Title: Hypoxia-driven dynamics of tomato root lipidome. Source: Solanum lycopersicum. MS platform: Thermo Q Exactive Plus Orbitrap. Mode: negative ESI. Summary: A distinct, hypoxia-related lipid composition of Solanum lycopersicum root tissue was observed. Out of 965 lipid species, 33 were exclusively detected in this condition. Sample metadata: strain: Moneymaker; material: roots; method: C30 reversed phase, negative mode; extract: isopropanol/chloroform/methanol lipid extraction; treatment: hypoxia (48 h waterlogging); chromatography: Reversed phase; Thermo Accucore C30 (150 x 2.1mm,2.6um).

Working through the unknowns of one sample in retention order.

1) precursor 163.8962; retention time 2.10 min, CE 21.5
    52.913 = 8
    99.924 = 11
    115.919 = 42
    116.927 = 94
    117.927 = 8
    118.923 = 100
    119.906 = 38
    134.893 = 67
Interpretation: Reads as inorganic or metal-containing ion.

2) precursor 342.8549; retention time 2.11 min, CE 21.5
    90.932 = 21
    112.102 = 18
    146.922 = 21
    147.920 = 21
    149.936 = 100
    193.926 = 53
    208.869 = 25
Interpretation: Reads as inorganic or metal-containing ion.

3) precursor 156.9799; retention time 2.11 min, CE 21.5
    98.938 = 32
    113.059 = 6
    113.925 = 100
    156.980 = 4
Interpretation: Reads as inorganic or metal-containing ion.

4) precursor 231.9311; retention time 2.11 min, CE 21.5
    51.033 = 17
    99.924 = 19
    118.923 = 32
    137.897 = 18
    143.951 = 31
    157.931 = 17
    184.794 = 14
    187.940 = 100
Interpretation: Reads as inorganic or metal-containing ion.

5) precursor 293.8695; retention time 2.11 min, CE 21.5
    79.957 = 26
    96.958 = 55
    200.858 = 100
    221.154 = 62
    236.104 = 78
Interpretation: Reads as inorganic or metal-containing ion. This scan alone may not settle the call. The spectrum may be mixed.

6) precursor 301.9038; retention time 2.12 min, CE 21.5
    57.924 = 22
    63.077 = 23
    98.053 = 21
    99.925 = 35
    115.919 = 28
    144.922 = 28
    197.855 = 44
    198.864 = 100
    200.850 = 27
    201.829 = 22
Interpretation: Reads as inorganic or metal-containing ion.

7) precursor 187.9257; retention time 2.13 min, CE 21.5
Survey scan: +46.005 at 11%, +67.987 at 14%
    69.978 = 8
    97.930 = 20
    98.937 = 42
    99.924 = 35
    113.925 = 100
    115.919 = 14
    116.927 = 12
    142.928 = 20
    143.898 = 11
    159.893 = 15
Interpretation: Reads as inorganic or metal-containing ion.

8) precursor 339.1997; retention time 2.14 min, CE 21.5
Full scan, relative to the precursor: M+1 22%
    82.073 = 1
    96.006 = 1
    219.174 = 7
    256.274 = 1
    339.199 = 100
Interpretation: Ion formula C19H31O3S-; adduct and structure open. This scan alone may not settle the call.

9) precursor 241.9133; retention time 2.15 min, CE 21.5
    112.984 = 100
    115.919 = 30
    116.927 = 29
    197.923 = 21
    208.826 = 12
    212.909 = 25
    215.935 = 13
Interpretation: Reads as inorganic or metal-containing ion.

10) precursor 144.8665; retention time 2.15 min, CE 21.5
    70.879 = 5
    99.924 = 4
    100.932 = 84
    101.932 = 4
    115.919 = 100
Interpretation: Reads as inorganic or metal-containing ion. The spectrum may be mixed.

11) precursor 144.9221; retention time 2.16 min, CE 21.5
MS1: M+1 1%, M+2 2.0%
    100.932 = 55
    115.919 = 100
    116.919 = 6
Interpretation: Reads as inorganic or metal-containing ion.

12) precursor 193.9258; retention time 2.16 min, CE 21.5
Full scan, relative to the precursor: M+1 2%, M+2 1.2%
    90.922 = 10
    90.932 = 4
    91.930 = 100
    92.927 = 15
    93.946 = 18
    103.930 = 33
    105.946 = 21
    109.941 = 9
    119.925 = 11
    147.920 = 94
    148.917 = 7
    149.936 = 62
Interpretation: Reads as inorganic or metal-containing ion.

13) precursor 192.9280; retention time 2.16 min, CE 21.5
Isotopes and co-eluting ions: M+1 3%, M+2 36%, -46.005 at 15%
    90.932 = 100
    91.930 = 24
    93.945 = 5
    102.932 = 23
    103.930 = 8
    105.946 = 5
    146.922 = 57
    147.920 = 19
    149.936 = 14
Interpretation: Reads as inorganic or metal-containing ion.

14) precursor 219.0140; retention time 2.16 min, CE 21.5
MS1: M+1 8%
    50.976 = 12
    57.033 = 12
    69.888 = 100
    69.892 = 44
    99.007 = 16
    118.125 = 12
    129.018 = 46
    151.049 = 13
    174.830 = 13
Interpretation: Reads as inorganic or metal-containing ion. This scan alone may not settle the call.

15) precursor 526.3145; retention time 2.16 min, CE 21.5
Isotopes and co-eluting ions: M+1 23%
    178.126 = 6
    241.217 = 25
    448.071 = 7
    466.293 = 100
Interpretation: Ion formula probably C24H49NO9P-.
Peaks: 241.217: C15H29O2-; 466.293: C22H45NO7P- loss of C2H4O2

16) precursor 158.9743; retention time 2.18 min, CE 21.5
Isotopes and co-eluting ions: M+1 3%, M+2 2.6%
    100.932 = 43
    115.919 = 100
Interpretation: Reads as inorganic or metal-containing ion.
